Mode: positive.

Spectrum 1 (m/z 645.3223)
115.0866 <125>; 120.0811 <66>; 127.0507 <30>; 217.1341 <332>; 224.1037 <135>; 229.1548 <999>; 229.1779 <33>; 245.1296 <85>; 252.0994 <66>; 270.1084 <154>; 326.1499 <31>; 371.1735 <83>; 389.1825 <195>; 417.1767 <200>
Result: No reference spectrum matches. Formula: undetermined. Low-mass fragments fit 120.0811 C8H10N+, 115.0866 C5H11N2O+. Observed at 173 s.

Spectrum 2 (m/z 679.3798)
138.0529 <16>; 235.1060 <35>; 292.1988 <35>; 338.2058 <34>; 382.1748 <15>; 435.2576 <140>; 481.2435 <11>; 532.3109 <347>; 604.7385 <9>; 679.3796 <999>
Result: [M+Na]+ of C34H52N6O7; probably CC(C)C(N)C(=O)NC(C(=O)NC(C(=O)N1CCCC1C(=O)N1CCCC1C(=O)NC(Cc1ccccc1)C(=O)O)C(C)C)C(C)C or a near isomer. Class: Polypeptides. (p = 0.76). Observed at 173 s.
Annotated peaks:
- 679.3796 C34H52N6NaO7+ (precursor)
- 338.2058 C15H29N3NaO4+
- 235.1060 C10H16N2NaO3+
- 138.0529 C5H9NNaO2+
Possible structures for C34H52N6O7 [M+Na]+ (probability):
- CC(C)C(N)C(=O)NC(C(=O)NC(C(=O)N1CCCC1C(=O)N1CCCC1C(=O)NC(Cc1ccccc1)C(=O)O)C(C)C)C(C)C: 0.76
- something else: 0.24

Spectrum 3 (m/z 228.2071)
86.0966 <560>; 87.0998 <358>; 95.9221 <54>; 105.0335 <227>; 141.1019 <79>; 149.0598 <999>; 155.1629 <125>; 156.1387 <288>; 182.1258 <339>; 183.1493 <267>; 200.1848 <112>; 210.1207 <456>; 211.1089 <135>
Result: Tentative composition C12H26N3O+. A better scan would help confirm this. Observed at 174 s.

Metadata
Listed for the study as a whole: Pseudomonas, Bacillus
MS platform: Q Exactive
Time: 96 h
Medium: LB agar
Title: Pseud Bac timecourse 2
